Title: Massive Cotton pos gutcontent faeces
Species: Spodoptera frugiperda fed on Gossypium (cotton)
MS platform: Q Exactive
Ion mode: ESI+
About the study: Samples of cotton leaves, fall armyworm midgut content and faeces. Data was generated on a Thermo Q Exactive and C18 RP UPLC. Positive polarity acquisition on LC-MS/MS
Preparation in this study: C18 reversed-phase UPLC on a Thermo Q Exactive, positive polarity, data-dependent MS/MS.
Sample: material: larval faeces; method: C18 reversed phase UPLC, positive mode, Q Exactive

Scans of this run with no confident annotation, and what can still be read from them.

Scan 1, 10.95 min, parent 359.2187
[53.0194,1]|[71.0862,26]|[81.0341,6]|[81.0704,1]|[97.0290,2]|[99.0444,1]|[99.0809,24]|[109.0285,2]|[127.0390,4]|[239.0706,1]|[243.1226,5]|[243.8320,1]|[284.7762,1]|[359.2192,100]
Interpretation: Ion formula probably C20H32NaO4+. Estimated probability 0.80.
Assigned peaks: 359.2192 C20H32NaO4+ precursor; 127.0390 C6H7O3+; 109.0285 C6H5O2+; 99.0809 C6H11O+; 97.0290 C5H5O2+; 81.0341 C5H5O+; 71.0862 C5H11+

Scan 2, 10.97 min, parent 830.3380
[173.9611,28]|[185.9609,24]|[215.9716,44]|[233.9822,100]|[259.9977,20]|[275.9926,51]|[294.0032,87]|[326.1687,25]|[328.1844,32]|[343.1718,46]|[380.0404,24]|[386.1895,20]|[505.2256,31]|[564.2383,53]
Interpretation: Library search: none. No confident formula.

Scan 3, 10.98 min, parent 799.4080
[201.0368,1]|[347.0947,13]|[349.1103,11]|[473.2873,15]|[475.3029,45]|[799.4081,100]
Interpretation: [M+Na]+ of C38H64O16; probably Hexsose + Hexsose-deoxyHexose + C20H32, C=CC(C)(CCC=C(C)CCC=C(C)CCC=C(C)COC1OC(CO)C(O)C(O)C1O)OC1OC(CO)C(OC2OC(C)C(O)C(O)C2O)C(O)C1O or a near isomer. Likely class: Prenol lipids. Estimated probability 0.75.
Ranked candidates for C38H64O16 [M+Na]+: Hexsose + Hexsose-deoxyHexose + C20H32, C=CC(C)(CCC=C(C)CCC=C(C)CCC=C(C)COC1OC(CO)C(O)C(O)C1O)OC1OC(CO)C(OC2OC(C)C(O)C(O)C2O)C(O)C1O: 0.07; C=CC(C)(CCC=C(C)CCC=C(C)CCC=C(C)COC1OC(COC2OC(C)C(O)C(O)C2O)C(O)C(O)C1O)OC1OC(CO)C(O)C(O)C1O: 0.07; none of these: 0.86
Assigned peaks: 799.4081 C38H64NaO16+ precursor; 475.3029 C26H44NaO6+; 473.2873 C26H42NaO6+; 349.1103 C12H22NaO10+; 347.0947 C12H20NaO10+
